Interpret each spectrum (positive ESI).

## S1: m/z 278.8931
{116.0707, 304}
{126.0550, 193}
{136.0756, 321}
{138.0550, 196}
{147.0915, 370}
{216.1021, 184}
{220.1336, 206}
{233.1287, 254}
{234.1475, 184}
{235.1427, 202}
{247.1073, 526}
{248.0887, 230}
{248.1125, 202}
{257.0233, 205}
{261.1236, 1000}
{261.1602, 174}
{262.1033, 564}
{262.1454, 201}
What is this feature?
Formula: undetermined. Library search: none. RT = 0.6 min

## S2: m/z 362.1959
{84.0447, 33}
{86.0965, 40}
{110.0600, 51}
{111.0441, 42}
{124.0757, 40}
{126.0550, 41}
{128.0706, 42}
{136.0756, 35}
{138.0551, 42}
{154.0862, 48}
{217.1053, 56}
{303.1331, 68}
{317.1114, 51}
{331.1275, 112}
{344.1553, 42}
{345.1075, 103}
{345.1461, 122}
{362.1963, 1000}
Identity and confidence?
Best ion formula, uncertain: C20H28NO5+. RT = 0.6 min.
Fragment ions: m/z 362.1963 C20H28NO5+ (precursor); m/z 154.0862 C8H12NO2+; m/z 138.0551 C7H8NO2+; m/z 136.0756 C8H10NO+; m/z 128.0706 C6H10NO2+; m/z 126.0550 C6H8NO2+; m/z 124.0757 C7H10NO+; m/z 111.0441 C6H7O2+; m/z 110.0600 C6H8NO+; m/z 86.0965 C5H12N+; m/z 84.0447 C4H6NO+

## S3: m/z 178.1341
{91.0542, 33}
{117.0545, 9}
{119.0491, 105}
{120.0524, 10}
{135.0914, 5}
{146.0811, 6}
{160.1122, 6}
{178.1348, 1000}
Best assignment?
Low-mass fragments fit 91.0542 C7H7+. Commonly read as 91.0542 (benzyl or tropylium), though other structures fit. Formula: undetermined. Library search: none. RT = 0.6 min

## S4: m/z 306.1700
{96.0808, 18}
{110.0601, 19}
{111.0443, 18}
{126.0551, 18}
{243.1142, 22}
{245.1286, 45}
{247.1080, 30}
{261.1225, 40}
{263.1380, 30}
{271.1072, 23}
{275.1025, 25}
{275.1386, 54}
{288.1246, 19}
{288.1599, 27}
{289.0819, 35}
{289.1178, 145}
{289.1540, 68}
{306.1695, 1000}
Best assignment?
Neutral losses: H2O to 288.1599. Low-mass fragments fit 96.0808 C6H10N+. Formula: undetermined. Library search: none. RT = 0.7 min

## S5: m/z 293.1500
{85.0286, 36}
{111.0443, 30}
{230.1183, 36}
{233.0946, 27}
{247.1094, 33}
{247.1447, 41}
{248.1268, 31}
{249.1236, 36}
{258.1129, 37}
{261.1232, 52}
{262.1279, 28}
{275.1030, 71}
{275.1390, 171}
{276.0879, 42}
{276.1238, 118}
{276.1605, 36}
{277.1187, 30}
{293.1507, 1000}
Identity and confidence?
C15H21N2O4+; most likely C15H20N2O4 as [M+H]+. No structure assigned. RT = 0.7 min.
Fragment ions: m/z 293.1507 C15H21N2O4+ (precursor); m/z 277.1187 C14H17N2O4+; m/z 276.1238 C15H18NO4+; m/z 275.1390 C15H19N2O3+; m/z 261.1232 C14H17N2O3+; m/z 258.1129 C15H16NO3+; m/z 249.1236 C13H17N2O3+; m/z 248.1268 C14H18NO3+; m/z 247.1447 C14H19N2O2+; m/z 247.1094 C13H15N2O3+; m/z 230.1183 C14H16NO2+; m/z 111.0443 C6H7O2+; m/z 85.0286 C4H5O2+

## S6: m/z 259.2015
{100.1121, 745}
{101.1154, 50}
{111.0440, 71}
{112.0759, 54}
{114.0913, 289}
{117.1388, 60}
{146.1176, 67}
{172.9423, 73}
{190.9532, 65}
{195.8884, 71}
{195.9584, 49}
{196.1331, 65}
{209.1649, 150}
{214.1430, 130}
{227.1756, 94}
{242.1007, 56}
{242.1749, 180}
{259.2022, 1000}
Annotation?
C13H27N2O3+; most likely C13H26N2O3 as [M+H]+. No structure assigned. Class: Carboxylic acids and derivatives. RT = 0.7 min.
Fragment ions: m/z 259.2022 C13H27N2O3+ (precursor); m/z 242.1749 C13H24NO3+; m/z 227.1756 C12H23N2O2+; m/z 214.1430 C11H20NO3+; m/z 209.1649 C12H21N2O+; m/z 196.1331 C11H18NO2+; m/z 146.1176 C7H16NO2+; m/z 117.1388 C6H17N2+; m/z 114.0913 C6H12NO+; m/z 112.0759 C6H10NO+; m/z 111.0440 C6H7O2+; m/z 100.1121 C6H14N+

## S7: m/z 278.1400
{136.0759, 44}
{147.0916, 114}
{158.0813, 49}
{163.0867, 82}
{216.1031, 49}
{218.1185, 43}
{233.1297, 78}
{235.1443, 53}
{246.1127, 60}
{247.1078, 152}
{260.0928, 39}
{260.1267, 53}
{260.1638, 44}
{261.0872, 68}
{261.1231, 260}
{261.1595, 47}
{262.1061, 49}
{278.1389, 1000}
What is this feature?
C15H20NO4+; most likely C15H19NO4 as [M+H]+. No structure assigned. RT = 0.7 min

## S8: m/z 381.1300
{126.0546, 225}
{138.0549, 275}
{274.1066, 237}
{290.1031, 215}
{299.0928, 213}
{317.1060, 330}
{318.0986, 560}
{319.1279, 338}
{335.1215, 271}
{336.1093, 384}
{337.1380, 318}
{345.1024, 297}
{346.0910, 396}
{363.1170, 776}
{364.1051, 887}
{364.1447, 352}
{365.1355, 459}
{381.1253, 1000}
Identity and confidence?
Neutral losses: NH3 to 364.1051, CH3NO to 336.1093. Tentative formulas, best first: C17H21N2O8+ (77% of fragment height). The first would be C17H20N2O8 as [M+H]+. Assuming C17H21N2O8+: fragment formulas: 364.1051 C17H18NO8+, 363.1170 C17H19N2O7+, 346.0910 C17H16NO7+, 337.1380 C16H21N2O6+, 336.1093 C16H18NO7+, 319.1279 C16H19N2O5+, 318.0986 C16H16NO6+, 290.1031 C15H16NO5+, 274.1066 C15H16NO4+, 138.0549 C7H8NO2+, 126.0546 C6H8NO2+. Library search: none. RT = 0.7 min

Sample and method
Source given for the study: environmental samples
Mass spectrometer: Q Exactive
Preparation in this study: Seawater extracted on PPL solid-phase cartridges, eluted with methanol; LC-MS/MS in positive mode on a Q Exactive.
Extract: PPL solid-phase extraction
Method: positive mode
Material: seawater dissolved organic matter
Dataset: Marine DOM Hawaii K-Bay Survey
